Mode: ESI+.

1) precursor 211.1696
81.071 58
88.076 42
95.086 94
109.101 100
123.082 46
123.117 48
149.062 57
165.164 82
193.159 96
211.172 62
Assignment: Precursor loses H2O to 193.159. Fragments with one fitting formula: 123.117 C9H15+, 109.101 C8H13+, 95.086 C7H11+, 81.071 C6H9+. No confident formula. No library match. tR 300 s.

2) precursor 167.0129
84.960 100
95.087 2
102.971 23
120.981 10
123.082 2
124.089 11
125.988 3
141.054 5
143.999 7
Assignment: Reads as calcium adduct ion (CaC5H7N2O2+). tR 301 s.

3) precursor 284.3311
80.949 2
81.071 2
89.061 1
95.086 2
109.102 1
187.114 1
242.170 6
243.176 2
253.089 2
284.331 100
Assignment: Best ion formula, uncertain: C19H42N+. This spectrum alone may not be enough to confirm it. tR 301 s.

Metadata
Source given for the study: environmental samples
Mass spectrometer: Q Exactive
Preparation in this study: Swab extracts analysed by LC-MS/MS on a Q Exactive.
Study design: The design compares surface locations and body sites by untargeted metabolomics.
Material: car surface swab
Area: passenger
Dataset: MS Human habitat Group 3
MassIVE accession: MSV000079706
